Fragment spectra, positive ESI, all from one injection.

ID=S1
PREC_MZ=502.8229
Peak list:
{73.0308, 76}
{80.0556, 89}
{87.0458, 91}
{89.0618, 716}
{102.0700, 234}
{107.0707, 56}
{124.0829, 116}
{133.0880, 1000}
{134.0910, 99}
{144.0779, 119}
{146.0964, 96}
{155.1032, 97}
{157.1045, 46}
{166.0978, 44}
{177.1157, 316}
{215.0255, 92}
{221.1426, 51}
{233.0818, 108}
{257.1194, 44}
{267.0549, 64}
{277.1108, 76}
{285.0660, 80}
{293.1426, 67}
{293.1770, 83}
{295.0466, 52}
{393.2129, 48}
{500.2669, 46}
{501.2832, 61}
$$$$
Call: Low-mass fragments fit 89.0618 C4H9O2+, 87.0458 C4H7O2+. Often a marker: 89.0618 (polyethylene glycol unit); isomers are possible. It comes off at 3.9 min.

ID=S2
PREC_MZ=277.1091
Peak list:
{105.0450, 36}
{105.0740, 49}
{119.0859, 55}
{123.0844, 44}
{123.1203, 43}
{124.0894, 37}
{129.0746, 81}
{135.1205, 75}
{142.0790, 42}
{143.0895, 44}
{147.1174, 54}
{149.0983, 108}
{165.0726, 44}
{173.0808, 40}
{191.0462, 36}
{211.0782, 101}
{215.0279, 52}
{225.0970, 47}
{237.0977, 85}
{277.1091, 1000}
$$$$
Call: Tentative composition C15H17O5+. This scan alone may not settle the call. It comes off at 3.9 min.

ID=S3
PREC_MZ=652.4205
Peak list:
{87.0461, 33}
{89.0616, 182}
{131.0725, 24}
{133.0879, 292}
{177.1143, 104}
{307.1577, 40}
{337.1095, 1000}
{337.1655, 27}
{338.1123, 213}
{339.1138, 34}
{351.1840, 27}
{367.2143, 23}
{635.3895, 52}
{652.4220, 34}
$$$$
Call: Tentative composition C28H62NO15+. It comes off at 3.5 min.

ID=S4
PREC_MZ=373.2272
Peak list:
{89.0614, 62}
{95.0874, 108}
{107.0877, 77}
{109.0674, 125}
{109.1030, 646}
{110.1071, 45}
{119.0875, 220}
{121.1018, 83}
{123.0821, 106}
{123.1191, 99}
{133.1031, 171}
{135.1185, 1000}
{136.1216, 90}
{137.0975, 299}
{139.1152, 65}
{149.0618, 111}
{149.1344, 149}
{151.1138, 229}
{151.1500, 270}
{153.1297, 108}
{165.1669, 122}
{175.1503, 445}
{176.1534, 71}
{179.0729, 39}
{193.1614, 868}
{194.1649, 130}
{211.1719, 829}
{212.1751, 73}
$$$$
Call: Tentatively CC1=C(CCC(C)OC2OC(CO)C(O)C(O)C2O)C(C)(C)CC(=O)C1 or a related isomer (C19H32O7, [M+H]+). Class: Fatty Acyls. This scan alone may not settle the call. It comes off at 3.6 min.
Fragment ions: 89.0614 = C4H9O2+; 95.0874 = C7H11+; 109.1030 = C8H13+; 119.0875 = C9H11+; 121.1018 = C9H13+; 123.0821 = C8H11O+; 133.1031 = C10H13+; 135.1185 = C10H15+; 137.0975 = C9H13O+; 149.0618 = C9H9O2+; 149.1344 = C11H17+; 151.1138 = C10H15O+; 151.1500 = C11H19+; 175.1503 = C13H19+ loss of C6H14O7; 193.1614 = C13H21O+ loss of C6H12O6; 211.1719 = C13H23O2+ loss of C6H10O5
Chance of each structure for C19H32O7 [M+H]+: CC1=C(CCC(C)OC2OC(CO)C(O)C(O)C2O)C(C)(C)CC(=O)C1 (0.50); none of these (0.50)

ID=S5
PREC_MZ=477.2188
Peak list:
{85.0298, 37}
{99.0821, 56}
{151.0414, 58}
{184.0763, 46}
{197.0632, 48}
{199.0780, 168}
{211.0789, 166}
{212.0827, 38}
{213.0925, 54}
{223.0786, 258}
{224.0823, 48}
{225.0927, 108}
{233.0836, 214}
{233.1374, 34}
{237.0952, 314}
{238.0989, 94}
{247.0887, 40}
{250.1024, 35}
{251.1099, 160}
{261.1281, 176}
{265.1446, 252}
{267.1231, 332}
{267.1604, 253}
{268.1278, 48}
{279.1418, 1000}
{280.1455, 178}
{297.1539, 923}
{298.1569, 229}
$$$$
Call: Tentative composition C25H33O9+. This scan alone may not settle the call. It comes off at 3.8 min.
Fragment ions: 99.0821 = C6H11O+; 199.0780 = C13H11O2+; 213.0925 = C14H13O2+; 223.0786 = C15H11O2+; 225.0927 = C15H13O2+; 233.0836 = C13H13O4+; 237.0952 = C9H17O7+; 251.1099 = C17H15O2+; 261.1281 = C19H17O+; 265.1446 = C15H21O4+; 267.1231 = C14H19O5+; 267.1604 = C15H23O4+; 297.1539 = C12H25O8+ loss of C13H8O

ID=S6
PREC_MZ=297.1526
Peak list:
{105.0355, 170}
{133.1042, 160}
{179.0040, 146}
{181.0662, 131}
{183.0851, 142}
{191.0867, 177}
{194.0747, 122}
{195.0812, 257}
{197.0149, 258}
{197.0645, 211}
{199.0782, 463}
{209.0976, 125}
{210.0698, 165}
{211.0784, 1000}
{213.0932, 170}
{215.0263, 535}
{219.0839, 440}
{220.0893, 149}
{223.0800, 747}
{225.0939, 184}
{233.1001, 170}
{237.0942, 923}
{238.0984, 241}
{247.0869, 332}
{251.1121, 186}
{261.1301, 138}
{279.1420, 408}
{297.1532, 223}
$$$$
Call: Likely metal adduct ion. It comes off at 3.8 min.

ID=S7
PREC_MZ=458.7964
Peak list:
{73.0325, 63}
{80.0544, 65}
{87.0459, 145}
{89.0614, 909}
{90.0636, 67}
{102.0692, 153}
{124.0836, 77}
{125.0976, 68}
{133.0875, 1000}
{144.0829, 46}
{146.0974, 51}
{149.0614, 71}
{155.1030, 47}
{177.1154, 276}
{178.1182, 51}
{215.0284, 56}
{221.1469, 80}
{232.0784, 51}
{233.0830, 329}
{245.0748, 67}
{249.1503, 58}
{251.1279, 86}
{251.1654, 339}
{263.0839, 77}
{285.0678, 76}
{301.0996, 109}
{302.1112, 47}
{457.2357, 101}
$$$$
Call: Low-mass fragments fit 89.0614 C4H9O2+, 87.0459 C4H7O2+. Often a marker: 89.0614 (polyethylene glycol unit); isomers are possible. It comes off at 3.8 min.

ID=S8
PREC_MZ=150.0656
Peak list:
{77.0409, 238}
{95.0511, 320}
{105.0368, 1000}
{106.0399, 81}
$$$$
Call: Tentative composition C7H8N3O+. This scan alone may not settle the call. Some main peaks are unassigned, so the spectrum may be mixed. It comes off at 3.7 min.

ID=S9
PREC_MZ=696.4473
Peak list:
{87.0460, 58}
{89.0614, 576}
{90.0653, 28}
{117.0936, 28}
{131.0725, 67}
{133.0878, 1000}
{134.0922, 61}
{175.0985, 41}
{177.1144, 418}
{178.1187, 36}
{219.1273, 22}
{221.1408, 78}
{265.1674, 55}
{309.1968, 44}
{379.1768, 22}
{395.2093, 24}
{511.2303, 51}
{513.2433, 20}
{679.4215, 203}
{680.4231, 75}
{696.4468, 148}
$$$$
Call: Tentatively HO-PEG15-OH, OCCOCCOCCOCCOCCOCCOCCOCCOCCOCCOCCOCCOCCOCCOCCO or a related isomer (C30H62O16, [M+NH4]+). This scan alone may not settle the call. It comes off at 3.6 min.
Fragment ions: 87.0460 = C4H7O2+; 89.0614 = C4H9O2+; 133.0878 = C6H13O3+; 175.0985 = C8H15O4+; 177.1144 = C8H17O4+; 221.1408 = C10H21O5+; 511.2303 = C18H39O16+ loss of C12H27N; 696.4468 = C30H66NO16+ (precursor)
Chance of each structure for C30H62O16 [M+NH4]+: HO-PEG15-OH, OCCOCCOCCOCCOCCOCCOCCOCCOCCOCCOCCOCCOCCOCCOCCO (0.29); none of these (0.71)

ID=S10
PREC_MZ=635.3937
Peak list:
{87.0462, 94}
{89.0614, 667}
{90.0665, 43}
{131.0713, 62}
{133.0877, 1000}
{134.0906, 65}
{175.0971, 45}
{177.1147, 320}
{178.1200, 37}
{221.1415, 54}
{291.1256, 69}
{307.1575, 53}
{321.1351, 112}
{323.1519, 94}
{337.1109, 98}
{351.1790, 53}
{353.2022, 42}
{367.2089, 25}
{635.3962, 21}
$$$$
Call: Likely HO-PEG14-OH, OCCOCCOCCOCCOCCOCCOCCOCCOCCOCCOCCOCCOCCOCCO (C28H58O15, [M+H]+). Class: Organooxygen compounds. It comes off at 3.5 min.
Fragment ions: 89.0614 = C4H9O2+ (*CCOCCO); 131.0713 = C6H11O3+; 133.0877 = C6H13O3+ (*CCOCCOCCO); 175.0971 = C8H15O4+; 221.1415 = C10H21O5+ (*CCOCCOCCOCCOCCO); 291.1256 = C16H19O5+; 307.1575 = C17H23O5+; 321.1351 = C17H21O6+; 323.1519 = C17H23O6+
Chance of each structure for C28H58O15 [M+H]+: HO-PEG14-OH, OCCOCCOCCOCCOCCOCCOCCOCCOCCOCCOCCOCCOCCOCCO (0.80); none of these (0.20)

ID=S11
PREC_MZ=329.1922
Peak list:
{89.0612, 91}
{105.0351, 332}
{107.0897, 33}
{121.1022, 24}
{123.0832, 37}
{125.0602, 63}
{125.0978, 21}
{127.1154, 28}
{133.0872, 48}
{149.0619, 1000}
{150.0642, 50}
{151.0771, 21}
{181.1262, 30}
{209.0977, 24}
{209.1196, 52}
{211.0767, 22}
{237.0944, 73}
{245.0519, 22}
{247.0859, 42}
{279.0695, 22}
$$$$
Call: Tentative composition C17H29O6+. This ion alone may not settle the call. It comes off at 3.5 min.
Fragment ions: 89.0612 = C4H9O2+; 105.0351 = C7H5O+; 125.0602 = C7H9O2+; 133.0872 = C6H13O3+ loss of C11H16O3; 149.0619 = C9H9O2+ loss of C8H20O4; 209.1196 = C12H17O3+ loss of C5H12O3

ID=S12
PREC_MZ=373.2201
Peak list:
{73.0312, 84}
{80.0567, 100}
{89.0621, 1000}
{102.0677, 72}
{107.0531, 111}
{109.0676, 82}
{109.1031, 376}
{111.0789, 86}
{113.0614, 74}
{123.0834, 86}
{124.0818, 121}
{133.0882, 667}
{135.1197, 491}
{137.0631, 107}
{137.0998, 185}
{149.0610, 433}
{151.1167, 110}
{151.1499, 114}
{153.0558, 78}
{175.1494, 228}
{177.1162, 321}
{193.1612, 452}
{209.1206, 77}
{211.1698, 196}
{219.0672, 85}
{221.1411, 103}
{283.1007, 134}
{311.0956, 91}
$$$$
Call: Ion formula C19H33O7+; adduct and structure open. This scan alone may not settle the call. Some main peaks are unassigned, so the spectrum may be mixed. It comes off at 3.6 min.

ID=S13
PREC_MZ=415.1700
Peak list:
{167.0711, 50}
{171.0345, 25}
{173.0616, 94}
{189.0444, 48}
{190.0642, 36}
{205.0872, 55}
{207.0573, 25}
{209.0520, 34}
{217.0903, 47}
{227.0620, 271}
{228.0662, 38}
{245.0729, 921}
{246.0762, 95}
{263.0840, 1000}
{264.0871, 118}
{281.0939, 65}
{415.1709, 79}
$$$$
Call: Formula candidates: C22H27N2O4S+ 0.39. It comes off at 3.5 min.

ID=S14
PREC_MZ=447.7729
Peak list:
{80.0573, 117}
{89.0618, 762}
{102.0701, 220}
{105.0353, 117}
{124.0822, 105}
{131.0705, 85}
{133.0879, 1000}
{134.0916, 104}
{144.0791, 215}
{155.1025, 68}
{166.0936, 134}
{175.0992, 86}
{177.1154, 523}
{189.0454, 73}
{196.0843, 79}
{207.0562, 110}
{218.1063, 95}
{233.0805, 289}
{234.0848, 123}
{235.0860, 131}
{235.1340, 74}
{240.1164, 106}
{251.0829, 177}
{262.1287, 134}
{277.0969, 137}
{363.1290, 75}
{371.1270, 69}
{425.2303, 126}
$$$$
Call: Low-mass fragments fit 89.0618 C4H9O2+. Often a marker: 89.0618 (polyethylene glycol unit); isomers are possible. It comes off at 3.8 min.

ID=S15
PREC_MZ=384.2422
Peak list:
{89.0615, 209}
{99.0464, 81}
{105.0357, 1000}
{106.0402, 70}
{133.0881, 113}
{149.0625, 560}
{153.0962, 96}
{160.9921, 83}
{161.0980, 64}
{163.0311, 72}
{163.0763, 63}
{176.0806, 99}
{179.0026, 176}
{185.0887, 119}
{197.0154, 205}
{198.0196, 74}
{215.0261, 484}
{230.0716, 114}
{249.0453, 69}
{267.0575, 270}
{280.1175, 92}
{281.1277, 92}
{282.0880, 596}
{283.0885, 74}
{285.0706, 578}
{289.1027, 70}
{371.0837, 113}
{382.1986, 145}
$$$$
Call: Low-mass fragments fit 89.0615 C4H9O2+. Often a marker: 89.0615 (polyethylene glycol unit); isomers are possible. It comes off at 3.7 min.

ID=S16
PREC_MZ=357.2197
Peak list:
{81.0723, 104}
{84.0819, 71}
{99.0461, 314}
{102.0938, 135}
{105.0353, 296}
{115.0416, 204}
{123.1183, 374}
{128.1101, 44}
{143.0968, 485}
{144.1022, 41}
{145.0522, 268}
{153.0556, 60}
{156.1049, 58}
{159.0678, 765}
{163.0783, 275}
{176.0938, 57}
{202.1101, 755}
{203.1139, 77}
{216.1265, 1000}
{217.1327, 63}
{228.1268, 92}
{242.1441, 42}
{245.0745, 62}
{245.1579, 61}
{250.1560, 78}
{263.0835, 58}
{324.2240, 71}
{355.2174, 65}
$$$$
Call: Low-mass fragments fit 123.1183 C9H15+, 99.0461 C5H7O2+, 84.0819 C5H10N+. It comes off at 3.5 min.

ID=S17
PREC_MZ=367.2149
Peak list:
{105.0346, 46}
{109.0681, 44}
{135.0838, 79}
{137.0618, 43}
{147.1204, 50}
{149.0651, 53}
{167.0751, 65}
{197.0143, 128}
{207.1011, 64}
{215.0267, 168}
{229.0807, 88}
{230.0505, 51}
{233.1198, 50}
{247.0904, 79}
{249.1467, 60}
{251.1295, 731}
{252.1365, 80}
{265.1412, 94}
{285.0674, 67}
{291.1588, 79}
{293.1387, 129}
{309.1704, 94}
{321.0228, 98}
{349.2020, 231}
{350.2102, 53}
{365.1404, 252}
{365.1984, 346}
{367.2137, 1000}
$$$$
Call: Tentative composition C20H31O6+. It comes off at 3.8 min.
Fragment ions: 105.0346 = C7H5O+; 137.0618 = C8H9O2+; 207.1011 = C12H15O3+ loss of C8H16O3; 233.1198 = C14H17O3+ loss of C6H14O3; 249.1467 = C15H21O3+ loss of C5H10O3; 251.1295 = C14H19O4+ loss of C6H12O2; 265.1412 = C15H21O4+ loss of C5H10O2; 291.1588 = C17H23O4+ loss of C3H8O2; 293.1387 = C16H21O5+ loss of C4H10O; 309.1704 = C17H25O5+ loss of C3H6O; 349.2020 = C20H29O5+ loss of H2O; 367.2137 = C20H31O6+ (precursor)

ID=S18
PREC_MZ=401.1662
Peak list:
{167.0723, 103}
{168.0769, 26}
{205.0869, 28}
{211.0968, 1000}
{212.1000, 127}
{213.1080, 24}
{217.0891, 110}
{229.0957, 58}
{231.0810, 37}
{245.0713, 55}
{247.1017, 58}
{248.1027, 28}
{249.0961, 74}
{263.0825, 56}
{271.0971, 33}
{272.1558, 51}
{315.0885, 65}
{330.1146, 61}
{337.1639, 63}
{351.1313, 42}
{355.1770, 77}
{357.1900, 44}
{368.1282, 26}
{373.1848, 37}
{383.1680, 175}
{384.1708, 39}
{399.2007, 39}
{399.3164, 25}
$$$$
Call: Formula candidates: C20H25N4O3S+ 0.10. It comes off at 3.5 min.

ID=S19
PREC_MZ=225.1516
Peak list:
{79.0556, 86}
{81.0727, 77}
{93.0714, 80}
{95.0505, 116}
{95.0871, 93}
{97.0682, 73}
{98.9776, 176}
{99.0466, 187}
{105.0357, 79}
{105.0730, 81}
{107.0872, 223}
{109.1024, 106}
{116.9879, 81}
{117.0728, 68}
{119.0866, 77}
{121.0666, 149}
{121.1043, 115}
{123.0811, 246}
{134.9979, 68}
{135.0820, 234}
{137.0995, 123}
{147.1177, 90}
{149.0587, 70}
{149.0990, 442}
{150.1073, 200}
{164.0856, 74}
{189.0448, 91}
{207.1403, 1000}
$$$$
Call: Ion C13H21O3+, likely [M+H]+ of C13H20O3; structure open. This scan alone may not settle the call. It comes off at 3.6 min.
Fragment ions: 79.0556 = C6H7+ loss of C7H14O3; 93.0714 = C7H9+ loss of C6H12O3; 95.0505 = C6H7O+ loss of C7H14O2; 95.0871 = C7H11+ loss of C6H10O3; 107.0872 = C8H11+ loss of C5H10O3; 109.1024 = C8H13+ loss of C5H8O3; 119.0866 = C9H11+ loss of C4H10O3; 121.0666 = C8H9O+ loss of C5H12O2; 123.0811 = C8H11O+ loss of C5H10O2; 135.0820 = C9H11O+ loss of C4H10O2; 147.1177 = C11H15+ loss of C2H6O3; 207.1403 = C13H19O2+ loss of H2O

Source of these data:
Species: Homo sapiens
Mass spectrometer: maXis
Study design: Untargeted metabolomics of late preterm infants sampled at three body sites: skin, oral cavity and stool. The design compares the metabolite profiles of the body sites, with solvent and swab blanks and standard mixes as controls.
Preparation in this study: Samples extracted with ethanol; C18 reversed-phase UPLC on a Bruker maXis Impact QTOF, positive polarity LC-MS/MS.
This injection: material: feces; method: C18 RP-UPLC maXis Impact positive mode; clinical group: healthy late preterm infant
